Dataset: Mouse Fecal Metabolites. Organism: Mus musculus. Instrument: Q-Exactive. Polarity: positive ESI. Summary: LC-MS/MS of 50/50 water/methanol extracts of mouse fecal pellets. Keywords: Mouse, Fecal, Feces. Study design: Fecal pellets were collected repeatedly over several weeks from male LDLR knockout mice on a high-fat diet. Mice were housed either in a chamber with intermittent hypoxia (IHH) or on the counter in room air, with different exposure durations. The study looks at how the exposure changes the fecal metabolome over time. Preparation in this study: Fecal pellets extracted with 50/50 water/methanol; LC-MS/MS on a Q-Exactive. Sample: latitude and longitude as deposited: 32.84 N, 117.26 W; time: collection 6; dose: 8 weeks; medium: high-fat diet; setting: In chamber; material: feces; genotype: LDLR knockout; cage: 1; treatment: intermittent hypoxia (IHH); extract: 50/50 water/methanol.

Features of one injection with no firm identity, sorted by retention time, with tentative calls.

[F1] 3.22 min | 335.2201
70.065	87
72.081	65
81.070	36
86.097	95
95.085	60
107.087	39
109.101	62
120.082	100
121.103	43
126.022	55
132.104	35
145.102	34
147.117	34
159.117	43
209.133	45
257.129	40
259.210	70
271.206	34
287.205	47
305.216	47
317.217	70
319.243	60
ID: Losses from the precursor: CH2O2 + H2O to 271.206. Small ions: 159.117 C12H15+, 147.117 C11H15+, 145.102 C11H13+, 109.101 C8H13+, 95.085 C7H11+, 86.097 C5H12N+, 81.070 C6H9+, 72.081 C4H10N+, 70.065 C4H8N+.

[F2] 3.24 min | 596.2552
107.086	8	C8H11+
126.022	87	C2H8NO3S+
145.101	8	C11H13+
159.117	14	C12H15+
185.133	8	C14H17+
199.148	16	C15H19+
208.064	26	C7H14NO4S+
209.133	29	C16H17+
211.148	8	C16H19+
213.164	15	C16H21+
225.164	7	C17H21+
227.143	27	C16H19O+
227.178	12	C17H23+
241.195	8	C18H25+
319.241	36	C24H31+
320.245	10
337.252	73	C24H33O+
338.255	20
462.267	100
463.271	34
464.268	7	C22H42NO7S+
480.278	11
ID: Tentatively 3-Sulfocholyltaurine, CC(CCC(=O)NCCS(=O)(=O)O)C1CCC2C3C(O)CC4CC(OS(=O)(=O)O)CCC4(C)C3CC(O)C12C or a related isomer (C26H45NO10S2, [M+H]+).
Possible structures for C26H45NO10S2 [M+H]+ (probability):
3-Sulfocholyltaurine, CC(CCC(=O)NCCS(=O)(=O)O)C1CCC2C3C(O)CC4CC(OS(=O)(=O)O)CCC4(C)C3CC(O)C12C: 0.40
CC(CCC(=O)NCCS(=O)(=O)O)C1CCC2C3C(OS(=O)(=O)O)CC4CC(O)CCC4(C)C3CC(O)C12C: 0.13
CC(CCC(=O)NCCS(=O)(=O)O)C1CCC2C3C(OS(=O)(=O)O)C(O)C4CC(O)CCC4(C)C3CCC12C: 0.06
other: 0.41

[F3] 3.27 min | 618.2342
148.004	100
395.256	27
396.259	10
484.250	17
485.252	6
502.260	20
503.263	6
520.271	26	C26H43NNaO6S+ (loss of H2O4S)
521.275	9
538.283	7	C26H45NNaO7S+ (loss of SO3)
ID: Tentatively 3-Sulfocholyltaurine, CC(CCC(=O)NCCS(=O)(=O)O)C1CCC2C3C(O)CC4CC(OS(=O)(=O)O)CCC4(C)C3CC(O)C12C or a related isomer (C26H45NO10S2, [M+Na]+).
Possible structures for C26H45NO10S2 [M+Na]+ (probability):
3-Sulfocholyltaurine, CC(CCC(=O)NCCS(=O)(=O)O)C1CCC2C3C(O)CC4CC(OS(=O)(=O)O)CCC4(C)C3CC(O)C12C: 0.14
CC(CCC(=O)NCCS(=O)(=O)O)C1CCC2C3C(OS(=O)(=O)O)CC4CC(O)CCC4(C)C3CC(O)C12C: 0.09
CC(CCC(=O)NCCS(=O)(=O)O)C1CCC2C3C(OS(=O)(=O)O)C(O)C4CC(O)CCC4(C)C3CCC12C: 0.07
other: 0.70

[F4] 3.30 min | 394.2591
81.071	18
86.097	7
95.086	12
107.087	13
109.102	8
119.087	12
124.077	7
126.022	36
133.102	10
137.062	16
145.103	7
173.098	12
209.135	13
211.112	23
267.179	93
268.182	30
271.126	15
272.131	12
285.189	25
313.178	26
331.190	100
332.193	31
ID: Ion C22H36NO5+, likely [M+NH4]+ of C22H32O5; structure open. Some main peaks are unassigned, so the spectrum may be mixed.

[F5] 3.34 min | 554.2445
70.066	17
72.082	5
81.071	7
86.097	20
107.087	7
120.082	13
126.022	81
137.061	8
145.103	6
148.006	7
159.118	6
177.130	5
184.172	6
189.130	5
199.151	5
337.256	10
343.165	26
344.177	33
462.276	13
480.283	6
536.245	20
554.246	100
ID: Small ions: 159.118 C12H15+, 107.087 C8H11+, 86.097 C5H12N+, 81.071 C6H9+, 72.082 C4H10N+, 70.066 C4H8N+.

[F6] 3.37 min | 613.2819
126.022	48	C2H8NO3S+
159.117	8	C12H15+
199.148	9	C15H19+
208.064	16	C7H14NO4S+
209.133	19
211.149	4	C16H19+
213.164	9	C16H21+
227.143	18	C16H19O+
227.178	7	C17H23+
241.195	5	C18H25+
319.242	25
320.245	7
337.252	52
338.255	15
462.268	100
463.271	34
464.269	6	C22H42NO7S+
480.278	35
481.281	11
498.289	19	C23H48NO6S2+
499.292	6
516.300	6	C26H46NO7S+ (loss of H3NO3S)
ID: Tentatively 3-Sulfocholyltaurine, CC(CCC(=O)NCCS(=O)(=O)O)C1CCC2C3C(O)CC4CC(OS(=O)(=O)O)CCC4(C)C3CC(O)C12C or a related isomer (C26H45NO10S2, [M+NH4]+).
Possible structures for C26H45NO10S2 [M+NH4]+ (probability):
3-Sulfocholyltaurine, CC(CCC(=O)NCCS(=O)(=O)O)C1CCC2C3C(O)CC4CC(OS(=O)(=O)O)CCC4(C)C3CC(O)C12C: 0.28
CC(CCC(=O)NCCS(=O)(=O)O)C1CCC2C3C(OS(=O)(=O)O)CC4CC(O)CCC4(C)C3CC(O)C12C: 0.14
CC(CCC(=O)NCCS(=O)(=O)O)C1CCC2C3C(O)CC4CC(O)CCC4(C)C3CC(OS(=O)(=O)O)C12C (in silico): 0.03
other: 0.55

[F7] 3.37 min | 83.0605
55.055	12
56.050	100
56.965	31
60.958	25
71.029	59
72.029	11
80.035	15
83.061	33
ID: The ion is C4H7N2+. A better scan would help confirm this.

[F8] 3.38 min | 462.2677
81.070	15	C6H9+
107.086	13	C8H11+
119.086	10	C9H11+
126.022	100	C2H8NO3S+
133.101	10	C10H13+
145.101	10	C11H13+
147.117	11	C11H15+
159.117	20	C12H15+
161.132	15	C12H17+
175.148	9	C13H19+
185.133	12	C14H17+
199.148	20	C15H19+
201.164	9	C15H21+
208.064	27	C7H14NO4S+
209.133	24	C16H17+
213.164	19	C16H21+
227.143	22	C16H19O+
227.179	12	C17H23+
319.242	27	C24H31+
337.252	46	C24H33O+
338.255	14
462.268	47	C26H40NO4S+ (precursor)
ID: Tentative composition C26H40NO4S+.

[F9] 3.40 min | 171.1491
55.055	8	C4H7+
67.055	5	C5H7+
69.071	4	C5H9+
72.045	58	C3H6NO+ (loss of C6H13N)
83.086	17	C6H11+ (loss of C3H8N2O)
89.071	90	C3H9N2O+ (loss of C6H10)
90.075	5
122.019	17
130.968	5
132.005	5
148.977	15
150.014	41
171.149	100	C9H19N2O+ (precursor)
ID: Tentatively 3-Cyclohexyl-1,1-dimethylurea, CN(C)C(=O)NC1CCCCC1 (C9H18N2O, [M+H]+).
Possible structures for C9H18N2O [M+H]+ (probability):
3-Cyclohexyl-1,1-dimethylurea, CN(C)C(=O)NC1CCCCC1: 0.63
other: 0.37

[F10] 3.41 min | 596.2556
107.086	9	C8H11+
126.022	90	C2H8NO3S+
145.101	8	C11H13+
157.101	8	C12H13+
159.117	15	C12H15+
185.133	9	C14H17+
199.148	17	C15H19+
208.064	26	C7H14NO4S+
209.133	35	C16H17+
211.148	8	C16H19+
213.164	17	C16H21+
225.164	8	C17H21+
227.143	30	C16H19O+
227.178	13	C17H23+
241.195	8	C18H25+
319.241	39	C24H31+
320.245	11
337.252	72	C24H33O+
338.255	21
462.267	100
463.271	33
480.278	12
ID: Tentatively 3-Sulfocholyltaurine, CC(CCC(=O)NCCS(=O)(=O)O)C1CCC2C3C(O)CC4CC(OS(=O)(=O)O)CCC4(C)C3CC(O)C12C or a related isomer (C26H45NO10S2, [M+H]+).
Possible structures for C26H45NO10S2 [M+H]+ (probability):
3-Sulfocholyltaurine, CC(CCC(=O)NCCS(=O)(=O)O)C1CCC2C3C(O)CC4CC(OS(=O)(=O)O)CCC4(C)C3CC(O)C12C: 0.40
CC(CCC(=O)NCCS(=O)(=O)O)C1CCC2C3C(OS(=O)(=O)O)CC4CC(O)CCC4(C)C3CC(O)C12C: 0.13
CC(CCC(=O)NCCS(=O)(=O)O)C1CCC2C3C(OS(=O)(=O)O)C(O)C4CC(O)CCC4(C)C3CCC12C: 0.06
other: 0.41

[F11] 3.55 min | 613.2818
126.022	41	C2H8NO3S+
126.055	6	C6H8NO2+
159.117	6	C12H15+
199.148	7	C15H19+
204.090	4
208.064	13	C7H14NO4S+
209.133	15
213.167	9	C13H25S+
227.143	18	C16H19O+
227.183	7	C14H27S+
319.242	23
320.245	7
337.252	53
338.255	13
462.267	100	C22H40NO9+
463.271	34
464.269	7
480.278	33
481.281	13
498.289	17	C23H48NO6S2+
499.294	5
516.299	7	C26H46NO7S+ (loss of H3NO3S)
ID: Tentatively 3-Sulfocholyltaurine, CC(CCC(=O)NCCS(=O)(=O)O)C1CCC2C3C(O)CC4CC(OS(=O)(=O)O)CCC4(C)C3CC(O)C12C or a related isomer (C26H45NO10S2, [M+NH4]+). Class: Steroids and steroid derivatives.
Possible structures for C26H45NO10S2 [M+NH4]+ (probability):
3-Sulfocholyltaurine, CC(CCC(=O)NCCS(=O)(=O)O)C1CCC2C3C(O)CC4CC(OS(=O)(=O)O)CCC4(C)C3CC(O)C12C: 0.28
CC(CCC(=O)NCCS(=O)(=O)O)C1CCC2C3C(OS(=O)(=O)O)CC4CC(O)CCC4(C)C3CC(O)C12C: 0.14
CC(CCC(=O)NCCS(=O)(=O)O)C1CCC2C3C(O)CC4CC(O)CCC4(C)C3CC(OS(=O)(=O)O)C12C (in silico): 0.03
other: 0.55

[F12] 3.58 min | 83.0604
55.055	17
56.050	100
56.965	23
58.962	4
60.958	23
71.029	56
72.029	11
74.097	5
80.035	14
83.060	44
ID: The ion is C4H7N2+. A better scan would help confirm this.

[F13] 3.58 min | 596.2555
107.086	8	C8H11+
126.022	81	C2H8NO3S+
145.101	7	C11H13+
157.101	7	C12H13+
159.117	14	C12H15+
185.132	9	C14H17+
199.148	16	C15H19+
208.064	23	C7H14NO4S+
209.132	29	C16H17+
211.148	7	C16H19+
213.164	15	C16H21+
227.143	28	C16H19O+
227.178	11	C17H23+
241.195	8	C18H25+
319.241	37	C24H31+
320.245	10
337.252	72	C24H33O+
338.255	20
462.267	100	C22H40NO9+
463.271	35
464.268	7
480.278	12
ID: Tentatively 3-Sulfocholyltaurine, CC(CCC(=O)NCCS(=O)(=O)O)C1CCC2C3C(O)CC4CC(OS(=O)(=O)O)CCC4(C)C3CC(O)C12C or a related isomer (C26H45NO10S2, [M+H]+). Class: Steroids and steroid derivatives.
Possible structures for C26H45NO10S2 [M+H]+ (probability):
3-Sulfocholyltaurine, CC(CCC(=O)NCCS(=O)(=O)O)C1CCC2C3C(O)CC4CC(OS(=O)(=O)O)CCC4(C)C3CC(O)C12C: 0.40
CC(CCC(=O)NCCS(=O)(=O)O)C1CCC2C3C(OS(=O)(=O)O)CC4CC(O)CCC4(C)C3CC(O)C12C: 0.13
CC(CCC(=O)NCCS(=O)(=O)O)C1CCC2C3C(OS(=O)(=O)O)C(O)C4CC(O)CCC4(C)C3CCC12C: 0.06
other: 0.41

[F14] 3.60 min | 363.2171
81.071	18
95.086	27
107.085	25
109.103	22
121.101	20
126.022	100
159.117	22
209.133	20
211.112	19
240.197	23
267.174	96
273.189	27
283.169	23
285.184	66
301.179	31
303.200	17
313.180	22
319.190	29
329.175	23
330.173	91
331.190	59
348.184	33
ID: Ion C21H31O5+, likely [M+H]+ of C21H30O5; structure open.

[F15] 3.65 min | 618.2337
103.040	5	C4H7O3+
126.024	5
148.004	100
337.255	4
377.252	4
395.256	23
396.259	9
484.250	16
485.255	8
502.259	16
503.274	6
520.272	22	C26H43NNaO6S+ (loss of H2O4S)
521.285	6
538.290	7
ID: Tentatively 3-Sulfocholyltaurine, CC(CCC(=O)NCCS(=O)(=O)O)C1CCC2C3C(O)CC4CC(OS(=O)(=O)O)CCC4(C)C3CC(O)C12C or a related isomer (C26H45NO10S2, [M+Na]+).
Possible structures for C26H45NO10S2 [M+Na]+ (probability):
3-Sulfocholyltaurine, CC(CCC(=O)NCCS(=O)(=O)O)C1CCC2C3C(O)CC4CC(OS(=O)(=O)O)CCC4(C)C3CC(O)C12C: 0.14
CC(CCC(=O)NCCS(=O)(=O)O)C1CCC2C3C(OS(=O)(=O)O)CC4CC(O)CCC4(C)C3CC(O)C12C: 0.09
CC(CCC(=O)NCCS(=O)(=O)O)C1CCC2C3C(OS(=O)(=O)O)C(O)C4CC(O)CCC4(C)C3CCC12C: 0.07
other: 0.70
